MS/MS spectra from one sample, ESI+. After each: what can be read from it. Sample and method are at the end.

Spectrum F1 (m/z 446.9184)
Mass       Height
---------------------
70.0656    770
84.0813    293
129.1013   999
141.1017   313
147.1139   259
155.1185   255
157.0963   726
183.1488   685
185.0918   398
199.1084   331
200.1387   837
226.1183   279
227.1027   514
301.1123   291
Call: By mass alone: 141.1017 C7H13N2O+, 84.0813 C5H10N+, 70.0656 C4H8N+. Retention 3.1 min.

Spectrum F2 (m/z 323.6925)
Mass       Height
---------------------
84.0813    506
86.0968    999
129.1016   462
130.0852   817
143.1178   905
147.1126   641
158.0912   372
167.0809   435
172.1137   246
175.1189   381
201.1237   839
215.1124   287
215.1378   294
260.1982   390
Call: By mass alone: 86.0968 C5H12N+. Retention 3.1 min.

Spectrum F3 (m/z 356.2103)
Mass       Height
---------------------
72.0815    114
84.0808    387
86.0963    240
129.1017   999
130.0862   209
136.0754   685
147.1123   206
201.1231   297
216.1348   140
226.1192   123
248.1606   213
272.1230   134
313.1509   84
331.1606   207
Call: By mass alone: 136.0754 C8H10NO+, 130.0862 C6H12NO2+, 86.0963 C5H12N+, 84.0808 C5H10N+. Retention 3.1 min.

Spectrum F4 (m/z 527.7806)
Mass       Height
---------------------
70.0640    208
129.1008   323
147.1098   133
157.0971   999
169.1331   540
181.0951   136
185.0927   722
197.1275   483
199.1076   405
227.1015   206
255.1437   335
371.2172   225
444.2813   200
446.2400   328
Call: By mass alone: 169.1331 C9H17N2O+, 70.0640 C4H8N+. Retention 3.1 min.

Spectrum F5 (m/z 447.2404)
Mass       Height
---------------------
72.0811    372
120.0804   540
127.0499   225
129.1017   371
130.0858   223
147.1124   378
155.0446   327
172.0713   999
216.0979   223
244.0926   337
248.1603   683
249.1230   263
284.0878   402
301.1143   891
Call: By mass alone: 130.0858 C6H12NO2+, 72.0811 C4H10N+. Retention 3.1 min.

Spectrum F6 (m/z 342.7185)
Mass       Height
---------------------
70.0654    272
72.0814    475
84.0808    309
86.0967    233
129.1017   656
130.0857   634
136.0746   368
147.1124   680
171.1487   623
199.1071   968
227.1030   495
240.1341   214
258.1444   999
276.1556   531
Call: By mass alone: 86.0967 C5H12N+, 84.0808 C5H10N+, 72.0814 C4H10N+, 70.0654 C4H8N+. Retention 3.1 min.

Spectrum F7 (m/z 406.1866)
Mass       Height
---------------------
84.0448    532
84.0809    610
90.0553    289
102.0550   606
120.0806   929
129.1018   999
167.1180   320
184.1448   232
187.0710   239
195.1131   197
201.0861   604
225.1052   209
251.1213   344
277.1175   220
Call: Candidate ion formulas, none certain: C19H25FN5O4+ 0.08. By mass alone: 167.1180 C9H15N2O+, 102.0550 C4H8NO2+, 90.0553 C3H8NO2+, 84.0809 C5H10N+, 84.0448 C4H6NO+. Retention 3.1 min.

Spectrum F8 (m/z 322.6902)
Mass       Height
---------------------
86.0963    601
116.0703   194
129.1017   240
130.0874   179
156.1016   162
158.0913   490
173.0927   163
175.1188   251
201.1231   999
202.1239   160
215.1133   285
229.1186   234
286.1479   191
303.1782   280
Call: By mass alone: 116.0703 C5H10NO2+, 86.0963 C5H12N+. Retention 3.1 min.

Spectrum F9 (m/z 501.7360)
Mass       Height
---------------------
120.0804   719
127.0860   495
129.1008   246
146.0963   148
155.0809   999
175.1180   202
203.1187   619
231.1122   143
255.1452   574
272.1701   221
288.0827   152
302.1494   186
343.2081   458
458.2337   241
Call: By mass alone: 146.0963 C10H12N+. Retention 3.2 min.

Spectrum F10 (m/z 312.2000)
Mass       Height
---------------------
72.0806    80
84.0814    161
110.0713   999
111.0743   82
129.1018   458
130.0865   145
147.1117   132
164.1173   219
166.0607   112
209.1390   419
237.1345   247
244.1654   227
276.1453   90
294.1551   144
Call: By mass alone: 147.1117 C6H15N2O2+, 130.0865 C6H12NO2+, 72.0806 C4H10N+. Retention 3.2 min.

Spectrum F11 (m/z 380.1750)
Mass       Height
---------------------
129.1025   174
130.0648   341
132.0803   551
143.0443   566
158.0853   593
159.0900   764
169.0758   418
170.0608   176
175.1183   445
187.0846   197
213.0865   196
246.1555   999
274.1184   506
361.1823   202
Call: By mass alone: 159.0900 C10H11N2+, 143.0443 C5H7N2O3+, 132.0803 C9H10N+, 130.0648 C9H8N+. Retention 3.2 min.

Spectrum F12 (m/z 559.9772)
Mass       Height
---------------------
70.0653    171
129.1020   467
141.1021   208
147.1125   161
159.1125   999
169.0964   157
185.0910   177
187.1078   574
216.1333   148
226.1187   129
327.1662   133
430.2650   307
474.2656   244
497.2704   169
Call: By mass alone: 141.1021 C7H13N2O+, 70.0653 C4H8N+. Retention 3.2 min.

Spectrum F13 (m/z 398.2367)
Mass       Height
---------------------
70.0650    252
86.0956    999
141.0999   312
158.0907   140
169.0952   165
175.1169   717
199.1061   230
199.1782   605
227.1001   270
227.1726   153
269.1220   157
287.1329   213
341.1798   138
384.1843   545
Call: By mass alone: 158.0907 C6H12N3O2+, 86.0956 C5H12N+, 70.0650 C4H8N+. Retention 3.2 min.

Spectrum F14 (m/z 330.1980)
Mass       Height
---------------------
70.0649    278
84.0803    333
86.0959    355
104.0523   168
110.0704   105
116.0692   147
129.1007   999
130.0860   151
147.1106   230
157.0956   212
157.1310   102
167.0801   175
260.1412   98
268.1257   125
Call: By mass alone: 130.0860 C6H12NO2+, 116.0692 C5H10NO2+, 110.0704 C5H8N3+, 86.0959 C5H12N+, 84.0803 C5H10N+, 70.0649 C4H8N+. Retention 3.2 min.

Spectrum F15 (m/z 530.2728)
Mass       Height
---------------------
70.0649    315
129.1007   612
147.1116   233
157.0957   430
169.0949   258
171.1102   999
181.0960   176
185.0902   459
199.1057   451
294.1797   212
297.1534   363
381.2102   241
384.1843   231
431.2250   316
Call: By mass alone: 147.1116 C6H15N2O2+, 70.0649 C4H8N+. Retention 3.2 min.

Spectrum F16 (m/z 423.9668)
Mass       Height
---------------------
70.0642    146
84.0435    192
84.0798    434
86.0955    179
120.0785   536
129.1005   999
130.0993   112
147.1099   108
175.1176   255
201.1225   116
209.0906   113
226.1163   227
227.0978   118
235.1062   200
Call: By mass alone: 86.0955 C5H12N+, 84.0798 C5H10N+, 84.0435 C4H6NO+, 70.0642 C4H8N+. Retention 3.2 min.

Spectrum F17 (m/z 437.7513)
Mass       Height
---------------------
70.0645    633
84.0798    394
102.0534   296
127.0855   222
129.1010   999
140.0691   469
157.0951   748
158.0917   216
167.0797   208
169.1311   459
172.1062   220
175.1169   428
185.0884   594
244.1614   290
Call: By mass alone: 102.0534 C4H8NO2+, 84.0798 C5H10N+, 70.0645 C4H8N+. Retention 3.2 min.

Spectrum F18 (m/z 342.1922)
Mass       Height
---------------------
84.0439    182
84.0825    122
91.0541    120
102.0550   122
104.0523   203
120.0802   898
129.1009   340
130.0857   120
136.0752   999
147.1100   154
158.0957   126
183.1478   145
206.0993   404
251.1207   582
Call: By mass alone: 158.0957 C11H12N+, 136.0752 C8H10NO+, 102.0550 C4H8NO2+, 91.0541 C7H7+, 84.0439 C4H6NO+. Retention 3.3 min.

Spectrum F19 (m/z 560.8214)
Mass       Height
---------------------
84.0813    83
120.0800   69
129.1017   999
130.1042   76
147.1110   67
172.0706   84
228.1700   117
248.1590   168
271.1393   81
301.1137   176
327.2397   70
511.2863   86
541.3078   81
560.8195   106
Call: By mass alone: 84.0813 C5H10N+. Retention 3.3 min.

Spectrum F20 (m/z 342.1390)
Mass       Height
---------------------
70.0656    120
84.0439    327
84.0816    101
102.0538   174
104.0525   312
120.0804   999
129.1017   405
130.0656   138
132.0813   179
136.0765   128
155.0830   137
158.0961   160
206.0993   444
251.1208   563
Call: By mass alone: 102.0538 C4H8NO2+, 84.0439 C4H6NO+, 70.0656 C4H8N+. Retention 3.3 min.

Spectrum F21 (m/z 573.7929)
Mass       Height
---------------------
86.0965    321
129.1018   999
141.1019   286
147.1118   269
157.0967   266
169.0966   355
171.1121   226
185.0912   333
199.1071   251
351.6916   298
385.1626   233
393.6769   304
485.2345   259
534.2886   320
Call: By mass alone: 147.1118 C6H15N2O2+, 141.1019 C7H13N2O+, 86.0965 C5H12N+. Retention 3.3 min.

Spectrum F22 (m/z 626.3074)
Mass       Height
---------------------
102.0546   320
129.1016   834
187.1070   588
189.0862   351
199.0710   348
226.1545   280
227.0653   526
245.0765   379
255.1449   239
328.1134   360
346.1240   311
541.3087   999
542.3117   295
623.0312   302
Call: By mass alone: 102.0546 C4H8NO2+. Retention 3.3 min.

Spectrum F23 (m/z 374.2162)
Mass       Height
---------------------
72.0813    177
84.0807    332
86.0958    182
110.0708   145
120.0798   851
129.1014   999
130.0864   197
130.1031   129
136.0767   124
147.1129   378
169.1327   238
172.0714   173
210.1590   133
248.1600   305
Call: By mass alone: 130.0864 C6H12NO2+, 86.0958 C5H12N+, 84.0807 C5H10N+, 72.0813 C4H10N+. Retention 3.3 min.

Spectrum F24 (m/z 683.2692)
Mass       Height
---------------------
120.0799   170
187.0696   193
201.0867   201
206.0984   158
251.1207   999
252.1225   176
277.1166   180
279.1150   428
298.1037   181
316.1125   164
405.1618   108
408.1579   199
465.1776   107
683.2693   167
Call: Unassigned. Retention 3.3 min.

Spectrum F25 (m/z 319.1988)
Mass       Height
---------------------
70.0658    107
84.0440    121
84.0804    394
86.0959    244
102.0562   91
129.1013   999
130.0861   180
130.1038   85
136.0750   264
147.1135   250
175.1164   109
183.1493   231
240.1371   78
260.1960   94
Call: Candidate ion formulas, none certain: C18H27N2O3+ 0.09. By mass alone: 130.0861 C6H12NO2+, 86.0959 C5H12N+, 84.0804 C5H10N+, 84.0440 C4H6NO+. Retention 3.3 min.

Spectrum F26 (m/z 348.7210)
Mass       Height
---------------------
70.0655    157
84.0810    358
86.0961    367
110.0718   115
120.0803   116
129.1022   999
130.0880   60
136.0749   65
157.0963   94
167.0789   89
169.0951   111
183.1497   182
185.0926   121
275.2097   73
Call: By mass alone: 86.0961 C5H12N+, 84.0810 C5H10N+, 70.0655 C4H8N+. Retention 3.3 min.

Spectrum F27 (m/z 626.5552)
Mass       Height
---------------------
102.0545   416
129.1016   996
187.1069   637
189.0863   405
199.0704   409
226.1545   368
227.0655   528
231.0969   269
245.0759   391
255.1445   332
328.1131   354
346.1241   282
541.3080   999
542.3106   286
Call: By mass alone: 102.0545 C4H8NO2+. Retention 3.3 min.

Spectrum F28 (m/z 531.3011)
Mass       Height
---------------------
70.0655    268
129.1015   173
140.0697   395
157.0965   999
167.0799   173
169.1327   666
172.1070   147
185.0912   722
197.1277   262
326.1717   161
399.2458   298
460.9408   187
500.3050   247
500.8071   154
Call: By mass alone: 70.0655 C4H8N+. Retention 3.3 min.

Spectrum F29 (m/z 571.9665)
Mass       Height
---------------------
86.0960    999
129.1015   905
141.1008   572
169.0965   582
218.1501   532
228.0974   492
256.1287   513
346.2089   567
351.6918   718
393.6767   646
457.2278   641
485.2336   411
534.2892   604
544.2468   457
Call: By mass alone: 86.0960 C5H12N+. Retention 3.3 min.

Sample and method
Source given for the study: food metagenome
MS platform: maXis
Study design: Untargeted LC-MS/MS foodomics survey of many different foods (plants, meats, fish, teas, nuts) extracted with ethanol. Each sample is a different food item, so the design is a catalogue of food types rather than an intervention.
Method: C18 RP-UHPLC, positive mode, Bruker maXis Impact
Material: african catfish
Extract: ethanol
Setting: food
Food type: Catfish_cooked_NS_as_to_cooking_method
Dataset: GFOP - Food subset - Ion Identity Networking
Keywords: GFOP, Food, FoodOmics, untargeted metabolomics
